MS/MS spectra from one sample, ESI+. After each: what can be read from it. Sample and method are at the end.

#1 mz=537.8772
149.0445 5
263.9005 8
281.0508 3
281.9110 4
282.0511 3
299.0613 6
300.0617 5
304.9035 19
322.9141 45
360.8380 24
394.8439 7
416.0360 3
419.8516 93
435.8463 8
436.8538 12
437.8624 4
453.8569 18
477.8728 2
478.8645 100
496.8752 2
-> Reads as inorganic or metal-containing ion. Retention 4989 s.

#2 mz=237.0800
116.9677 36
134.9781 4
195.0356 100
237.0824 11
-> Probably not a sample metabolite as such: calcium adduct ion, CaC8H21O3S+. Retention 4988 s.

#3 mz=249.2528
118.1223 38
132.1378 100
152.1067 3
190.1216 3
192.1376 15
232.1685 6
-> Low-mass fragments fit 132.1378 C7H18NO+, 118.1223 C6H16NO+. Retention 4990 s.

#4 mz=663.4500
356.3874 2
439.2023 5 C26H32O4P+
495.2646 74 C30H40O4P+
551.3279 100 C34H48O4P+
607.3901 55 C38H56O4P+
663.4557 15 precursor
-> [M+H]+ of C42H63O4P, probably Tris(2,4-di-tert-butylphenyl)phosphate, CC(C)(C)c1ccc(OP(=O)(Oc2ccc(C(C)(C)C)cc2C(C)(C)C)Oc2ccc(C(C)(C)C)cc2C(C)(C)C)c(C(C)(C)C)c1. Likely class: Organic phosphoric acids and derivatives. Retention 4960 s.
Ranked candidates for C42H63O4P [M+H]+: 0.80 Tris(2,4-di-tert-butylphenyl)phosphate, CC(C)(C)c1ccc(OP(=O)(Oc2ccc(C(C)(C)C)cc2C(C)(C)C)Oc2ccc(C(C)(C)C)cc2C(C)(C)C)c(C(C)(C)C)c1; 0.04 tris(3,5-ditert-butylphenyl) phosphate, CC(C)(C)c1cc(OP(=O)(Oc2cc(C(C)(C)C)cc(C(C)(C)C)c2)Oc2cc(C(C)(C)C)cc(C(C)(C)C)c2)cc(C(C)(C)C)c1; 0.16 none of these

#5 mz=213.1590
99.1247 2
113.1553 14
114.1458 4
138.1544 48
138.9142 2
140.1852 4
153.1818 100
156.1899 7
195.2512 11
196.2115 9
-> Ion formula C11H21N2O2+; adduct and structure open. This scan alone may not settle the call. Much of the strong signal is not assigned to this ion. Retention 4989 s.

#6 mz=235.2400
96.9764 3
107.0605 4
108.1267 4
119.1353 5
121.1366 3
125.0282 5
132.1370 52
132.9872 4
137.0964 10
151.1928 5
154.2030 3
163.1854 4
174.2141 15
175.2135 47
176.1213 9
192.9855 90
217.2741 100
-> No annotation. Retention 4975 s.

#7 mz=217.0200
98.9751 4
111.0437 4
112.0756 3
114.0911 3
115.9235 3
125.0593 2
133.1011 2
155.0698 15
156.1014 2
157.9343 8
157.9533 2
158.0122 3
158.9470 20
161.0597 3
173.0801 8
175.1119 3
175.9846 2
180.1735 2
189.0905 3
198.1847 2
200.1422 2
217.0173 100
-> Not annotated. Retention 4975 s.

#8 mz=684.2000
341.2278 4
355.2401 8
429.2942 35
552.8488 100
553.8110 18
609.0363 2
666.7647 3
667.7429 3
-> Reads as siloxane background ion. This scan alone may not settle the call. Retention 4981 s.

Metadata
Organism: Homo sapiens
MS platform: LTQ Orbitrap Velos
Material: primary human airway epithelial cells
Treatment: icMERS-CoV infection
Method: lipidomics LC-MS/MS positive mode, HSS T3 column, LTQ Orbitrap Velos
Time: 24 h
Dataset: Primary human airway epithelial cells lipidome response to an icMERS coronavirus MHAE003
